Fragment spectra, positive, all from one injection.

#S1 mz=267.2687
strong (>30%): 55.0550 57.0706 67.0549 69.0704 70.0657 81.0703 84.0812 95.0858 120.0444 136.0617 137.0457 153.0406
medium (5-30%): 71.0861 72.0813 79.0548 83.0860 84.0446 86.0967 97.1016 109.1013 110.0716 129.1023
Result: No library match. No formula scored well. By mass alone: 109.1013 C8H13+, 97.1016 C7H13+, 95.0858 C7H11+, 83.0860 C6H11+, 81.0703 C6H9+, 71.0861 C5H11+, 69.0704 C5H9+, 67.0549 C5H7+, 57.0706 C4H9+, 55.0550 C4H7+. It comes off at 0.9 min.

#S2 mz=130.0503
strong (>30%): 84.0448 [C4H6NO+ loss of CH2O2] 86.0968 90.0553
medium (5-30%): 84.0812 130.0499 [C5H8NO3+ (precursor)]
weak (<5%): 56.0502 [C3H6N+ loss of C2H2O3] 69.0704 82.0656 85.0481
Result: Likely Pyroglutamic acid, O=C1CCC(C(=O)O)N1 or a close isomer (C5H7NO3, [M+H]+). Class: Carboxylic acids and derivatives. Estimated probability 0.76. It comes off at 0.9 min.
Chance of each structure for C5H7NO3 [M+H]+: Pyroglutamic acid, O=C1CCC(C(=O)O)N1 0.38; 4-hydroxy-2,3-dihydro-1H-pyrrole-2-carboxylic acid, O=C(O)C1CC(O)=CN1 0.03; not listed 0.59

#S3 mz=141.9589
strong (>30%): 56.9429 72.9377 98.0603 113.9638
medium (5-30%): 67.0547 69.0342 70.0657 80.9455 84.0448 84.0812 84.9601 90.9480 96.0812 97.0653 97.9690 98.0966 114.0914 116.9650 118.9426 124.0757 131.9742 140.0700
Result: Probably not a sample metabolite as such: iron adduct ion, FeC3H4NO2+. Estimated probability 0.97. It comes off at 0.9 min.

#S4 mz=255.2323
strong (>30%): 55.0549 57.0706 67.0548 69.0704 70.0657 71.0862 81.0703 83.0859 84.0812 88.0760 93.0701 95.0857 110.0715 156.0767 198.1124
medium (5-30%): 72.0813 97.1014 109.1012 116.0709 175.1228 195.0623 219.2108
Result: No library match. No formula scored well. Mass differences fit 2 H2O to 219.2108. By mass alone: 109.1012 C8H13+, 97.1014 C7H13+, 95.0857 C7H11+, 83.0859 C6H11+, 81.0703 C6H9+, 71.0862 C5H11+, 69.0704 C5H9+, 67.0548 C5H7+, 57.0706 C4H9+, 55.0549 C4H7+. It comes off at 0.9 min.

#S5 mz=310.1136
strong (>30%): 70.0657 [C4H8N+] 84.0448 [C4H6NO+] 84.0812 [C5H10N+] 137.0457
medium (5-30%): 60.0450 [C2H6NO+] 67.0548 [C5H7+] 69.0705 [C5H9+] 72.0813 [C4H10N+] 81.0704 [C6H9+] 86.0967 [C5H12N+] 95.0858 [C7H11+] 98.0602 [C5H8NO+] 110.0714 116.0708 [C5H10NO2+] 121.0285 [C7H5O2+] 126.0218 129.1021 130.0501 [C5H8NO3+] 136.0755 [C8H10NO+] 167.0338 [C8H7O4+] 213.1228 274.0916 [C11H16NO7+ loss of 2 H2O]
Result: Tentatively N-acetylneuraminate, CC(=O)NC1C(O)CC(O)(C(=O)O)OC1C(O)C(O)CO (C11H19NO9, [M+H]+). Estimated probability 0.65. It comes off at 0.9 min.
Chance of each structure for C11H19NO9 [M+H]+: N-acetylneuraminate, CC(=O)NC1C(O)CC(O)(C(=O)O)OC1C(O)C(O)CO 0.65; Aceneuramic acid, CC(=O)NC(C(O)CC(=O)C(=O)O)C(O)C(O)C(O)CO 0.09; not listed 0.26

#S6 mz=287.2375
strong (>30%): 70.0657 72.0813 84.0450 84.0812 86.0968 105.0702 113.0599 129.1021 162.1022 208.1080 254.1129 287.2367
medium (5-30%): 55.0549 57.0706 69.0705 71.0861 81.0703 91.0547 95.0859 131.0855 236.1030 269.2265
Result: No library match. No formula scored well. Mass differences fit H2O to 269.2265. By mass alone: 131.0855 C10H11+, 105.0702 C8H9+, 95.0859 C7H11+, 91.0547 C7H7+, 86.0968 C5H12N+, 84.0812 C5H10N+, 84.0450 C4H6NO+, 81.0703 C6H9+, 72.0813 C4H10N+, 71.0861 C5H11+, 70.0657 C4H8N+, 69.0705 C5H9+, 57.0706 C4H9+, 55.0549 C4H7+. Commonly read as 91.0547 (benzyl or tropylium), 86.0968 (leucine or isoleucine immonium), 84.0812 (lysine or pipecolate immonium), though other structures fit. It comes off at 0.9 min.

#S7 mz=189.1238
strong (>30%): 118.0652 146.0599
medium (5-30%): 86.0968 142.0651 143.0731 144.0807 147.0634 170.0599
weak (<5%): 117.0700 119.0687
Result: C8H17N2O3+; most likely C8H16N2O3 as [M+H]+. No structure assigned. Some main peaks are unassigned, so the spectrum may be mixed. It comes off at 0.9 min.

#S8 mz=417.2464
strong (>30%): 70.0657 [C4H8N+] 86.0968 [C5H12N+] 375.1477 417.2448 [C17H33N6O6+ (precursor)]
medium (5-30%): 60.0451 [C2H6NO+] 60.0563 69.0704 [C5H9+] 72.0813 [C4H10N+] 84.0448 [C4H6NO+] 84.0812 [C5H10N+] 110.0715 [C5H8N3+] 116.0708 [C5H10NO2+] 127.0324 129.1022 [C6H13N2O+] 134.0600 [C8H8NO+] 156.1125 158.0922 [C6H12N3O2+] 162.0546 [C9H8NO2+] 175.1189 [C6H15N4O2+] 190.0495 [C10H8NO3+] 270.0689 316.0740
Result: C17H33N6O6+; most likely C17H32N6O6 as [M+H]+. No structure assigned. Estimated probability 0.75. It comes off at 0.9 min.

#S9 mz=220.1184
strong (>30%): 90.0553 [C3H8NO2+] 154.9415 202.1073 [C9H16NO4+ loss of H2O] 220.1174 [C9H18NO5+ (precursor)]
medium (5-30%): 57.0705 [C4H9+] 60.0450 [C2H6NO+] 67.0548 [C5H7+] 69.0705 [C5H9+] 70.0293 [C3H4NO+] 72.0449 [C3H6NO+] 84.0812 [C5H10N+] 85.0653 [C5H9O+] 86.0968 [C5H12N+] 95.0495 [C6H7O+] 98.0240 [C4H4NO2+] 103.0757 [C5H11O2+ (piece *C(O)C(C)(C)CO)] 116.0344 [C4H6NO3+ (piece *C(=O)NCCC(=O)O)] 124.0757 [C7H10NO+ loss of C2H8O4] 136.9311 142.0860 [C7H12NO2+ loss of C2H6O3] 172.9525 184.0968 [C9H14NO3+ loss of 2 H2O]
Result: Likely pantothenic acid, CC(C)(CO)C(O)C(=O)NCCC(=O)O (C9H17NO5, [M+H]+). Estimated probability 0.84. It comes off at 0.9 min.
Chance of each structure for C9H17NO5 [M+H]+: pantothenic acid, CC(C)(CO)C(O)C(=O)NCCC(=O)O 0.84; not listed 0.16

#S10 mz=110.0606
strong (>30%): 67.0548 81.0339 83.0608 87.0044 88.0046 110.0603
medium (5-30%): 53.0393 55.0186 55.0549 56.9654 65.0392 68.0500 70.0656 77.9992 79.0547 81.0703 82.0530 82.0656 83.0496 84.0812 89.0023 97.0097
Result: Tentative composition C6H8NO+. Another ion of the same compound would help confirm this. It comes off at 0.9 min.

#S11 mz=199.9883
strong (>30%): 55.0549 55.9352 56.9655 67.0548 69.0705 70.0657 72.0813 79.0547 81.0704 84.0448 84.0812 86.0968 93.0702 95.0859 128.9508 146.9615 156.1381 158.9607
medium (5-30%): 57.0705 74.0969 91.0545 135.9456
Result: Likely inorganic or metal-containing ion. This scan alone may not settle the call. Estimated probability 0.78. It comes off at 1.0 min.

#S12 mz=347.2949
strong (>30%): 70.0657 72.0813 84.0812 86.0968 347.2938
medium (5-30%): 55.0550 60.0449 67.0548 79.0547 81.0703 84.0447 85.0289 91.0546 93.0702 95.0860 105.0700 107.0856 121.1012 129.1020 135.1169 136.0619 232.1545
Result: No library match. No formula scored well. By mass alone: 135.1169 C10H15+, 121.1012 C9H13+, 107.0856 C8H11+, 105.0700 C8H9+, 95.0860 C7H11+, 93.0702 C7H9+, 91.0546 C7H7+, 86.0968 C5H12N+, 85.0289 C4H5O2+, 84.0812 C5H10N+, 84.0447 C4H6NO+, 81.0703 C6H9+, 79.0547 C6H7+, 72.0813 C4H10N+, 70.0657 C4H8N+, 67.0548 C5H7+, 60.0449 C2H6NO+, 55.0550 C4H7+. Commonly read as 91.0546 (benzyl or tropylium), 86.0968 (leucine or isoleucine immonium), 84.0812 (lysine or pipecolate immonium), though other structures fit. It comes off at 1.0 min.

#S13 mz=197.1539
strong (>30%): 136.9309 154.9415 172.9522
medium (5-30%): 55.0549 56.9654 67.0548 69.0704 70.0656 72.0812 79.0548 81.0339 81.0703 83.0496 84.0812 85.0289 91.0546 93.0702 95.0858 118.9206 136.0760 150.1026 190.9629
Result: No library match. No formula scored well. By mass alone: 95.0858 C7H11+, 93.0702 C7H9+, 85.0289 C4H5O2+, 83.0496 C5H7O+, 81.0703 C6H9+, 81.0339 C5H5O+, 79.0548 C6H7+, 69.0704 C5H9+, 67.0548 C5H7+, 55.0549 C4H7+. It comes off at 1.0 min.

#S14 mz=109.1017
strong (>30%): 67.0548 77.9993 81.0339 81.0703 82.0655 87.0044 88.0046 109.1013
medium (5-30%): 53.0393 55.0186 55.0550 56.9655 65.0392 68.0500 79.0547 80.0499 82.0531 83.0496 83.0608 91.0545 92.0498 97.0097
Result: Ion formula C8H13+; adduct and structure open. This scan alone may not settle the call. Some main peaks are unassigned, so the spectrum may be mixed. It comes off at 1.0 min.

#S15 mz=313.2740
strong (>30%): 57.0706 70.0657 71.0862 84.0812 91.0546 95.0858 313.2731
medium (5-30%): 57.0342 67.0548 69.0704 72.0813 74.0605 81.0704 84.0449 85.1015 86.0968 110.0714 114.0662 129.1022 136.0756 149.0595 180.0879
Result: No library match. No formula scored well. By mass alone: 110.0714 C5H8N3+, 95.0858 C7H11+, 91.0546 C7H7+, 86.0968 C5H12N+, 85.1015 C6H13+, 84.0812 C5H10N+, 84.0449 C4H6NO+, 81.0704 C6H9+, 74.0605 C3H8NO+, 72.0813 C4H10N+, 71.0862 C5H11+, 70.0657 C4H8N+, 69.0704 C5H9+, 67.0548 C5H7+, 57.0706 C4H9+, 57.0342 C3H5O+. Commonly read as 110.0714 (histidine immonium), 91.0546 (benzyl or tropylium), 86.0968 (leucine or isoleucine immonium), though other structures fit. It comes off at 1.0 min.

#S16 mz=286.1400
strong (>30%): 70.0657 [C4H8N+] 72.0813 [C4H10N+] 84.0812 [C5H10N+] 86.0968 [C5H12N+] 105.0701 [C8H9+] 162.1023 [C9H12N3+] 208.1077 [C10H14N3O2+ loss of C2H6O3] 254.1128 [C11H16N3O4+ loss of CH4O] 284.2940
medium (5-30%): 55.0549 [C4H7+] 57.0706 [C4H9+] 67.0548 [C5H7+] 69.0704 [C5H9+] 71.0862 [C5H11+] 81.0703 [C6H9+] 84.0447 [C4H6NO+] 91.0544 [C7H7+] 95.0858 [C7H11+] 113.0598 [C6H9O2+] 131.0854 [C10H11+] 190.0974 [C10H12N3O+ loss of C2H8O4] 269.2250
Result: Tentative composition C12H20N3O5+. Another ion of the same compound would help confirm this. Estimated probability 0.90. It comes off at 1.0 min.

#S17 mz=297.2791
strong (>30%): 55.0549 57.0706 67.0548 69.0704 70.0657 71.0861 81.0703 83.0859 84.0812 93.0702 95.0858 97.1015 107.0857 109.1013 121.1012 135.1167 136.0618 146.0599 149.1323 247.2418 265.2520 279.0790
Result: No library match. No formula scored well. By mass alone: 109.1013 C8H13+, 97.1015 C7H13+, 95.0858 C7H11+, 93.0702 C7H9+, 84.0812 C5H10N+, 83.0859 C6H11+, 81.0703 C6H9+, 71.0861 C5H11+, 70.0657 C4H8N+, 69.0704 C5H9+, 67.0548 C5H7+, 57.0706 C4H9+, 55.0549 C4H7+. Commonly read as 84.0812 (lysine or pipecolate immonium), 70.0657 (proline immonium), though other structures fit. It comes off at 1.0 min.

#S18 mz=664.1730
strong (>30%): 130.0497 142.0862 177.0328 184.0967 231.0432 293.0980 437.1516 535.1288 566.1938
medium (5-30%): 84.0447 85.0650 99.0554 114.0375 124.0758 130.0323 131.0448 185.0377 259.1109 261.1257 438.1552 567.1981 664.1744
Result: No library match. No formula scored well. Mass differences fit C5H7NO3 to 535.1288. By mass alone: 130.0497 C5H8NO3+, 99.0554 C4H7N2O+, 85.0650 C5H9O+, 84.0447 C4H6NO+. Commonly read as 84.0447 (glutamate or glutamine fragment), though other structures fit. It comes off at 1.0 min.

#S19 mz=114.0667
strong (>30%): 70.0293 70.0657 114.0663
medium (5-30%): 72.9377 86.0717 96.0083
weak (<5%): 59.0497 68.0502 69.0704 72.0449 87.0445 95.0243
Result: Tentative composition C4H8N3O+. It comes off at 1.0 min.

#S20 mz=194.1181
strong (>30%): 58.0658 [C3H8N+] 135.0439 [C8H7O2+ loss of C3H9N] 136.9309 154.9415 172.9521 176.0703 194.1172 [C11H16NO2+ (precursor)]
medium (5-30%): 56.9654 67.0548 [C5H7+] 70.0656 [C4H8N+] 79.0547 [C6H7+] 81.0340 [C5H5O+] 81.0703 [C6H9+] 89.0601 93.0702 [C7H9+] 95.0858 [C7H11+ loss of C4H5NO2] 107.0494 [C7H7O+ loss of C4H9NO] 130.0651 [C9H8N+ loss of C2H8O2] 148.0753 [C9H10NO+ loss of C2H6O] 158.0600 170.9136 188.9244
Result: C11H16NO2+; most likely C11H15NO2 as [M+H]+. No structure assigned. Estimated probability 0.82. It comes off at 1.0 min.

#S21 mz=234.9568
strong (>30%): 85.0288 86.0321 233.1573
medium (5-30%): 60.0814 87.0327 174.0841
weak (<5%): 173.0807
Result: Likely inorganic or metal-containing ion. This scan alone may not settle the call. Estimated probability 0.78. It comes off at 1.0 min.

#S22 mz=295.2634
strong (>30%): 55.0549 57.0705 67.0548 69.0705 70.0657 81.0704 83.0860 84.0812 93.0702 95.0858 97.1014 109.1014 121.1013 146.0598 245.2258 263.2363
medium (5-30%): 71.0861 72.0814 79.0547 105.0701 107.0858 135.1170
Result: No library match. No formula scored well. By mass alone: 135.1170 C10H15+, 121.1013 C9H13+, 109.1014 C8H13+, 107.0858 C8H11+, 97.1014 C7H13+, 95.0858 C7H11+, 93.0702 C7H9+, 84.0812 C5H10N+, 83.0860 C6H11+, 81.0704 C6H9+, 79.0547 C6H7+, 72.0814 C4H10N+, 71.0861 C5H11+, 70.0657 C4H8N+, 69.0705 C5H9+, 67.0548 C5H7+, 57.0705 C4H9+, 55.0549 C4H7+. Commonly read as 84.0812 (lysine or pipecolate immonium), 70.0657 (proline immonium), though other structures fit. It comes off at 1.0 min.

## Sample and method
Source: Mus musculus
Mass spectrometer: Q Exactive Plus
Study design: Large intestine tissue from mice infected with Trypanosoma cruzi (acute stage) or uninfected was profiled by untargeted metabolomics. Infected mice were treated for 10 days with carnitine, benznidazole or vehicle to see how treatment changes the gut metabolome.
Time: 10 days of treatment
Treatment: benznidazole
Intestine segment position: C
Material: large intestine tissue
Health: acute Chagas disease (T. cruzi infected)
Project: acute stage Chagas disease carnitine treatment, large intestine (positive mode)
